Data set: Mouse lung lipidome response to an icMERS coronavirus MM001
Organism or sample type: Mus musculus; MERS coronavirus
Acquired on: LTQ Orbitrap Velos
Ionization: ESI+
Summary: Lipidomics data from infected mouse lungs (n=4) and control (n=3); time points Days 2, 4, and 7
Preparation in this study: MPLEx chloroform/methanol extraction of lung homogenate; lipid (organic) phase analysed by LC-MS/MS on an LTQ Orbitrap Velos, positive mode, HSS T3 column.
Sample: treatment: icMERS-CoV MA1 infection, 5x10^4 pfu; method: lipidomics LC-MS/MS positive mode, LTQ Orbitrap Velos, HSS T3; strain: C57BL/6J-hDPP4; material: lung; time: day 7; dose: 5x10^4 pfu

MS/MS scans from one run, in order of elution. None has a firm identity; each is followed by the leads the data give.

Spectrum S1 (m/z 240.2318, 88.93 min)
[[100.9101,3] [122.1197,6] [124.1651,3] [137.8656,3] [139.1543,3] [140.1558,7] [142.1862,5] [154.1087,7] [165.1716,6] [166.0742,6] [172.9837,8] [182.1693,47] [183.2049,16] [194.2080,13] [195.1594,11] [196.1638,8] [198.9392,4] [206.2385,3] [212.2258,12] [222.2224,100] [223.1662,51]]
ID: Mass differences fit H2O to 222.2224. C15H30NO+; most likely C15H29NO as [M+H]+. No structure assigned. Much of the strong signal is not assigned to this ion.

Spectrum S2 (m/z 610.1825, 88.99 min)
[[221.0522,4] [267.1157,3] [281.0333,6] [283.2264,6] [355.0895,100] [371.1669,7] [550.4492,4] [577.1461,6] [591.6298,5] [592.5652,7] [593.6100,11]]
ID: Reads as siloxane background ion. This scan alone may not settle the call.

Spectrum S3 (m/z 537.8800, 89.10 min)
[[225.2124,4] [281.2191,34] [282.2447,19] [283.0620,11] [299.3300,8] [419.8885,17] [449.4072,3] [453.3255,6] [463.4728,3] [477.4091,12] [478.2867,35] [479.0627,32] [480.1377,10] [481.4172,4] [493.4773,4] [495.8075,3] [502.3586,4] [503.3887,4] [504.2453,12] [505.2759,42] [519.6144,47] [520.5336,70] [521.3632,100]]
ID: Reads as inorganic or metal-containing ion. This scan alone may not settle the call.
